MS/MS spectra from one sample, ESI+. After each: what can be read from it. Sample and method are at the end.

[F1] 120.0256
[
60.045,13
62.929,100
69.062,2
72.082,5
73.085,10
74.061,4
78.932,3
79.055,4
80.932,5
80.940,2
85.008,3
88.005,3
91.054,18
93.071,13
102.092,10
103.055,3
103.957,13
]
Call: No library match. No formula scored well. Retention time: 257 s.

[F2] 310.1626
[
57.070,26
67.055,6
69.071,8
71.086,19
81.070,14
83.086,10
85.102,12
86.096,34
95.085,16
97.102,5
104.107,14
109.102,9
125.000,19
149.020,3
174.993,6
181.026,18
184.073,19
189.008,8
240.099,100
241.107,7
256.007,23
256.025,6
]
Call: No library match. No formula scored well. Low-mass fragments fit 104.107 C5H14NO+, 95.085 C7H11+, 86.096 C5H12N+, 85.102 C6H13+, 83.086 C6H11+, 81.070 C6H9+, 71.086 C5H11+, 57.070 C4H9+. Retention time: 248 s.

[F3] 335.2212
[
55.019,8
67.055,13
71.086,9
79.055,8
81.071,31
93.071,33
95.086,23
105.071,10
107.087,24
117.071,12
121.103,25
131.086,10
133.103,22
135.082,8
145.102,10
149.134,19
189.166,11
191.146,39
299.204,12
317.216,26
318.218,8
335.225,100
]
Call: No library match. No formula scored well. Low-mass fragments fit 145.102 C11H13+, 117.071 C9H9+, 107.087 C8H11+, 105.071 C8H9+, 95.086 C7H11+, 93.071 C7H9+, 81.071 C6H9+, 67.055 C5H7+. Retention time: 185 s.

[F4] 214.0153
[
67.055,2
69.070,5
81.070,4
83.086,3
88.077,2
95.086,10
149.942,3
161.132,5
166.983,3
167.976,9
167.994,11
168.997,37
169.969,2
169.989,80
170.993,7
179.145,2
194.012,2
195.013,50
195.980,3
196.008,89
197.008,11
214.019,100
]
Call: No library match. No formula scored well. Retention time: 153 s.

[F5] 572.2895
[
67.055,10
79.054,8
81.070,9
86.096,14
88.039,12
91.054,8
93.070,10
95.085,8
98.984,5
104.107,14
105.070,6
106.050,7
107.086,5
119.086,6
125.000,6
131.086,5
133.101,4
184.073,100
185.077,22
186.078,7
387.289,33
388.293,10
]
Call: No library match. No formula scored well. Low-mass fragments fit 104.107 C5H14NO+, 93.070 C7H9+, 91.054 C7H7+, 88.039 C3H6NO2+, 86.096 C5H12N+, 81.070 C6H9+, 79.054 C6H7+, 67.055 C5H7+. Retention time: 211 s.

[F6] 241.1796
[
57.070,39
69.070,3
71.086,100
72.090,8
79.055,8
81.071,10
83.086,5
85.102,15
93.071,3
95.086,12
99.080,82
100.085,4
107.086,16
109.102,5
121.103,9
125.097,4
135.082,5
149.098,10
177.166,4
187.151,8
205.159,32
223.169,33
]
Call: Fragment formulas: 223.169 C14H23O2+, 99.080 C6H11O+, 71.086 C5H11+, 57.070 C4H9+. Tentatively the lipid FA 14:2;O (C14H24O3, [M+H]+). (p = 0.56). Retention time: 192 s.

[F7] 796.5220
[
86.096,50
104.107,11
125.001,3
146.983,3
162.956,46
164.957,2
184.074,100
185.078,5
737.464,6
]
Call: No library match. No formula scored well. Low-mass fragments fit 104.107 C5H14NO+, 86.096 C5H12N+. Retention time: 238 s.

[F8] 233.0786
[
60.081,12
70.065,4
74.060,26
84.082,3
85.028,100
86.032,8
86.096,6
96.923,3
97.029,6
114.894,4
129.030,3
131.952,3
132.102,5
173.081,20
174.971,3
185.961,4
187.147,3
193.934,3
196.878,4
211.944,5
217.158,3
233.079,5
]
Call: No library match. No formula scored well. Low-mass fragments fit 86.096 C5H12N+, 85.028 C4H5O2+, 74.060 C3H8NO+, 60.081 C3H10N+. Retention time: 39 s.

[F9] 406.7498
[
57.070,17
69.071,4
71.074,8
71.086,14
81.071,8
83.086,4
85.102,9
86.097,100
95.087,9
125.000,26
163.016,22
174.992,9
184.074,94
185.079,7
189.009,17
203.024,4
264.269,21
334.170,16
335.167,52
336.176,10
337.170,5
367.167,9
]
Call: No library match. No formula scored well. Low-mass fragments fit 95.087 C7H11+, 86.097 C5H12N+, 85.102 C6H13+, 81.071 C6H9+, 71.086 C5H11+, 57.070 C4H9+. Retention time: 259 s.

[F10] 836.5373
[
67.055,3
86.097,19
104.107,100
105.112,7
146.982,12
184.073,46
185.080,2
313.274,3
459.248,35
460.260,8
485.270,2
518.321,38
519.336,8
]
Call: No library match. No formula scored well. Low-mass fragments fit 104.107 C5H14NO+, 86.097 C5H12N+. Retention time: 225 s.

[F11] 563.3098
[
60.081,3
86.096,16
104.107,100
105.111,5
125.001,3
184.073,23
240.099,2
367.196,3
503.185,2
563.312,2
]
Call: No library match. No formula scored well. Low-mass fragments fit 104.107 C5H14NO+, 86.096 C5H12N+. Retention time: 209 s.

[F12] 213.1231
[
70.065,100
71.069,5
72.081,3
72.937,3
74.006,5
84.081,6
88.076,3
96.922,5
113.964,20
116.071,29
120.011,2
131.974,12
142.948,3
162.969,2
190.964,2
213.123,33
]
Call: Ion formula probably C10H17N2O3+. The call may need more than this one scan. (p = 0.65). Retention time: 28 s.
Candidates for C10H16N2O3 [M+H]+, with the chance of each: Pro-Pro, O=C(O)C1CCCN1C(=O)C1CCCN1 20%; none of these 80%

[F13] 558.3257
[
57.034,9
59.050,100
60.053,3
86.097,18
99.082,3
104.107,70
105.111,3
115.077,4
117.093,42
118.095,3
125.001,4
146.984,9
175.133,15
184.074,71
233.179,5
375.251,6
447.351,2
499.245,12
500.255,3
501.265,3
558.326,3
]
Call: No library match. No formula scored well. Low-mass fragments fit 104.107 C5H14NO+, 86.097 C5H12N+, 59.050 C3H7O+, 57.034 C3H5O+. Retention time: 167 s.

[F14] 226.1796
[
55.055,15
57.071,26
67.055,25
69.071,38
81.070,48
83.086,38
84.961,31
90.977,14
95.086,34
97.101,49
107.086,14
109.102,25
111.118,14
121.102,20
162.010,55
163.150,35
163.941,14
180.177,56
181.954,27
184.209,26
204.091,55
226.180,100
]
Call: Fragments: 97.101 C7H13+, 95.086 C7H11+, 83.086 C6H11+, 81.070 C6H9+, 69.071 C5H9+, 57.071 C4H9+. The ion is C13H24NO2+. (p = 1.00). Retention time: 155 s.

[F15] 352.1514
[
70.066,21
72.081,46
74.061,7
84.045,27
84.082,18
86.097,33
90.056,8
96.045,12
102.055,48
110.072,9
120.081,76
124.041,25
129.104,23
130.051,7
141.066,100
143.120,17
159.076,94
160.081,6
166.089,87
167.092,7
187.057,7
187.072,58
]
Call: Fragment formulas: 159.076 C6H11N2O3+, 141.066 C6H9N2O2+. Tentatively Gly-Glu-Phe, NCC(=O)NC(CCC(=O)O)C(=O)NC(Cc1ccccc1)C(=O)O or a related isomer (C16H21N3O6, [M+H]+). Class: Carboxylic acids and derivatives. (p = 0.66). Retention time: 91 s.
Candidates for C16H21N3O6 [M+H]+, with the chance of each: Gly-Glu-Phe, NCC(=O)NC(CCC(=O)O)C(=O)NC(Cc1ccccc1)C(=O)O 66%; Glu-Gly-Phe, NC(CCC(=O)O)C(=O)NCC(=O)NC(Cc1ccccc1)C(=O)O 4%; none of these 30%

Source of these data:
Organism: Mus musculus
Instrument: Q-Exactive
Preparation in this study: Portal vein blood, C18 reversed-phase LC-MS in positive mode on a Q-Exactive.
Time: 4 weeks
Treatment: air (control)
Material: portal vein blood
Genotype: LDLR knockout
Latitude and longitude as deposited: 32.84 N, 117.26 W
Method: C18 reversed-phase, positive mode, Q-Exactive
Medium: high-fat diet
Study: Mouse Blood Metabolites
Tags: Mouse, Blood
Repository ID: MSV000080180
